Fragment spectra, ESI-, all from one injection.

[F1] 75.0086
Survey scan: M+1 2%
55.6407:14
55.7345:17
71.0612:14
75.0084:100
Composition C2H3O3-; not identified further. This scan alone may not settle the call. RT 4.0 min. Energy setting: 35.

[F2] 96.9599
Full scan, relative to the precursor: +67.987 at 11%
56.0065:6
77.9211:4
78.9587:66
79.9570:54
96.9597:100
Reads as inorganic or metal-containing ion. This scan alone may not settle the call. RT 4.0 min. Energy setting: 35.

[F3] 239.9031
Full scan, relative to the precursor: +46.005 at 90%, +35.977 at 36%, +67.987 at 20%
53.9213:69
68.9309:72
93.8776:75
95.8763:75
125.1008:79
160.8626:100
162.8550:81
Reads as inorganic or metal-containing ion. RT 4.0 min. Energy setting: 35.

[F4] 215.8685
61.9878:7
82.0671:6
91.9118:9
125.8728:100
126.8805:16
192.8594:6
Reads as inorganic or metal-containing ion. RT 4.0 min. Energy setting: 35.

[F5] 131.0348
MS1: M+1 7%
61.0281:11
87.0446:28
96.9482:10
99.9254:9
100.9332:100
C5H7O4-; most likely C5H8O4 as [M-H]-. No structure assigned. Some main peaks are unassigned, so the spectrum may be mixed. RT 4.1 min. Energy setting: 35.

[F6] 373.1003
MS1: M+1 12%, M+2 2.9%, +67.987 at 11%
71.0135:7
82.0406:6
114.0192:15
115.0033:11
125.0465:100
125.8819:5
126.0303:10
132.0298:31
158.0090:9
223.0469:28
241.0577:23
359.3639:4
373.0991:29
Peaks explained: 241.0577 C8H9N4O5-, 223.0469 C8H7N4O4-, 132.0298 C4H6NO4-, 125.0465 C4H5N4O-, 115.0033 C4H3O4-, 114.0192 C4H4NO3-. Tentatively Nc1c(C(=O)NC(CC(=O)O)C(=O)O)ncn1C1OC(CO)C(O)C1O (C13H18N4O9, [M-H]-). RT 4.1 min. Energy setting: 35.
Ranked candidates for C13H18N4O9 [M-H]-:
  Nc1c(C(=O)NC(CC(=O)O)C(=O)O)ncn1C1OC(CO)C(O)C1O, p=0.56
  not listed, p=0.44

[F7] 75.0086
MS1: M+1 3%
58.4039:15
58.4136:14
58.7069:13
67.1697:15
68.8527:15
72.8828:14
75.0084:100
Composition C2H3O3-; not identified further. This scan alone may not settle the call. RT 4.1 min. Energy setting: 35.

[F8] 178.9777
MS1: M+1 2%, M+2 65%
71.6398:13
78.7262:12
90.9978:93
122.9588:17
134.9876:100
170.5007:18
Reads as inorganic or metal-containing ion. This scan alone may not settle the call. RT 4.1 min. Energy setting: 35.

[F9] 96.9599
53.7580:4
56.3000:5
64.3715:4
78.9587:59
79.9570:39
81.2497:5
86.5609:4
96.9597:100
Reads as inorganic or metal-containing ion. This scan alone may not settle the call. RT 4.1 min. Energy setting: 35.

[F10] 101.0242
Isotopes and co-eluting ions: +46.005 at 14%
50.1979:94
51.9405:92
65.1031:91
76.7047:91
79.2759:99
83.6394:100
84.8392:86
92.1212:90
Tentative composition C4H5O3-. May be an in-source fragment. Some main peaks are unassigned, so the spectrum may be mixed. RT 4.1 min. Energy setting: 35.

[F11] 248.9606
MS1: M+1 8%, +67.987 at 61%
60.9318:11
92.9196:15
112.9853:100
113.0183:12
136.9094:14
Reads as inorganic or metal-containing ion. This scan alone may not settle the call. RT 4.1 min. Energy setting: 35.

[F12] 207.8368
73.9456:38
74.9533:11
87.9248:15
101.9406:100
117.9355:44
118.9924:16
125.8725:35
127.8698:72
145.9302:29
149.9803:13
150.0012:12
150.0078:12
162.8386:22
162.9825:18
Reads as inorganic or metal-containing ion. The spectrum may be mixed. RT 4.2 min. Energy setting: 35.

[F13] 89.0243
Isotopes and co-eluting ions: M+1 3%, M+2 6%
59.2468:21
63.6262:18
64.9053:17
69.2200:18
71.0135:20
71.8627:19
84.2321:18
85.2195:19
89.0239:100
Composition C3H5O3-; not identified further. This scan alone may not settle the call. Some main peaks are unassigned, so the spectrum may be mixed. RT 4.2 min. Energy setting: 35.

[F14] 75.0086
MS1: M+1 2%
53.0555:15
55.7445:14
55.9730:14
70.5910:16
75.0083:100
Composition C2H3O3-; not identified further. This scan alone may not settle the call. RT 4.2 min. Energy setting: 35.

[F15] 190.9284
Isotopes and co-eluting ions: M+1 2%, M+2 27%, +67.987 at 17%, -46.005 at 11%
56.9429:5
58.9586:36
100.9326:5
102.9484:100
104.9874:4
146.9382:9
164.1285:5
Reads as inorganic or metal-containing ion. RT 4.2 min. Energy setting: 35.

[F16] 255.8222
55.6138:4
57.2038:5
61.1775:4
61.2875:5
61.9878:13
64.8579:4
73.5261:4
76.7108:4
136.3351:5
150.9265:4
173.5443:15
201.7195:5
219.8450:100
Reads as inorganic or metal-containing ion. This scan alone may not settle the call. RT 4.2 min. Energy setting: 35.

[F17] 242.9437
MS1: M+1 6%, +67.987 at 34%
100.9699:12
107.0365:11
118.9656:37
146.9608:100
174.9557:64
Reads as inorganic or metal-containing ion. This scan alone may not settle the call. RT 4.2 min. Energy setting: 35.

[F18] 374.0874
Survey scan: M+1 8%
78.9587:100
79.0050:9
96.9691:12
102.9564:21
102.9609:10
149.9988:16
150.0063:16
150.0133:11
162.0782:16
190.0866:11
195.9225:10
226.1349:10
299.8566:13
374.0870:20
C12H17N5O7P-; most likely C12H18N5O7P as [M-H]-. No structure assigned. Class: Purine nucleotides. This scan alone may not settle the call. RT 4.2 min. Energy setting: 35.
Ranked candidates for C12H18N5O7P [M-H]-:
  CCNc1ncnc2c1ncn2C1OC(COP(=O)(O)O)C(O)C1O (in silico), p=0.13
  CN(C)c1ncnc2c1ncn2C1OC(CO)C(OP(=O)(O)O)C1O, p=0.07
  N(6),N(6)-dimethyl-AMP, CN(C)c1ncnc2c1ncn2C1OC(COP(=O)(O)O)C(O)C1O, p=0.06
  not listed, p=0.74

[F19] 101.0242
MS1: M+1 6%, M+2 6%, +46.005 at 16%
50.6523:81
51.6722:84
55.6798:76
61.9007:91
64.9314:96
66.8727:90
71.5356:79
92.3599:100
Tentative composition C4H5O3-. May be an in-source fragment. Some main peaks are unassigned, so the spectrum may be mixed. RT 4.2 min. Energy setting: 35.

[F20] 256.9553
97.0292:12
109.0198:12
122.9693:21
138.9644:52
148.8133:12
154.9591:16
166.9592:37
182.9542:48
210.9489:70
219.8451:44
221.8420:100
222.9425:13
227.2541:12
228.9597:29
Reads as inorganic or metal-containing ion. RT 4.2 min. Energy setting: 35.

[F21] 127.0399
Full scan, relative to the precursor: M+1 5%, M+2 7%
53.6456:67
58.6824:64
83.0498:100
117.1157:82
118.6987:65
Tentative composition C6H7O3-. This scan alone may not settle the call. Some main peaks are unassigned, so the spectrum may be mixed. RT 4.2 min. Energy setting: 35.

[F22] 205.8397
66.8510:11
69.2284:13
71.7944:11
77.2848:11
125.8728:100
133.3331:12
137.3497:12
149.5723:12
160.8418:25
Reads as inorganic or metal-containing ion. RT 4.2 min. Energy setting: 35.

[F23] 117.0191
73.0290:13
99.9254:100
Tentative composition C4H5O4-. This scan alone may not settle the call. Some main peaks are unassigned, so the spectrum may be mixed. The spectrum may be mixed. RT 4.2 min. Energy setting: 35.

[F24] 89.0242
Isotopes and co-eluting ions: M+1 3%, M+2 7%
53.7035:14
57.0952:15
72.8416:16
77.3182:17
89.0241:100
Composition C3H5O3-; not identified further. This scan alone may not settle the call. RT 4.2 min. Energy setting: 35.

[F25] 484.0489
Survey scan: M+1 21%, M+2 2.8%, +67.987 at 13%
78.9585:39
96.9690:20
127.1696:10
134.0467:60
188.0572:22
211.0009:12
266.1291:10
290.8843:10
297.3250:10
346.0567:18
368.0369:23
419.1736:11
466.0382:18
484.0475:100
Tentative composition C14H16N5NaO11P-. This ion alone may not settle the call. RT 4.3 min. Energy setting: 35.

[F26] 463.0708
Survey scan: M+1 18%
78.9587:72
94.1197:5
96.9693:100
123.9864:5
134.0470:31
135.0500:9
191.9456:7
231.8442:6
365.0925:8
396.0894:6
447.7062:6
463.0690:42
[M-H]- of C14H18N5O11P, probably N(6)-(1,2-dicarboxyethyl)-AMP, O=C(O)CC(Nc1ncnc2c1ncn2C1OC(COP(=O)(O)O)C(O)C1O)C(=O)O. What was isolated is the M+1 isotope of that ion. RT 4.3 min. Energy setting: 35.

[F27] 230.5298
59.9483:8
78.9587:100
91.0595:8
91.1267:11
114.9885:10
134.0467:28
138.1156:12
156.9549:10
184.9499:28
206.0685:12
Reads as multiply charged ion. This ion alone may not settle the call. RT 4.3 min. Energy setting: 35.

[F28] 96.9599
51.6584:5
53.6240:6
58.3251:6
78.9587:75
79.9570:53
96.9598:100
Reads as inorganic or metal-containing ion. This scan alone may not settle the call. RT 4.3 min. Energy setting: 35.

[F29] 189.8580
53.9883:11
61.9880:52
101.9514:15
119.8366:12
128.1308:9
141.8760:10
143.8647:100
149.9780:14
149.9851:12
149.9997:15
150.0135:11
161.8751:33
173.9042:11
Reads as inorganic or metal-containing ion. RT 4.3 min. Energy setting: 35.

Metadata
Source: Vibrio cholerae
Acquired on: Thermo Fusion Orbitrap
This injection: method: rp neg; material: bacterial cells; strain: N16961 background; sample source: Bacterial origin; factor: mutanat
Study: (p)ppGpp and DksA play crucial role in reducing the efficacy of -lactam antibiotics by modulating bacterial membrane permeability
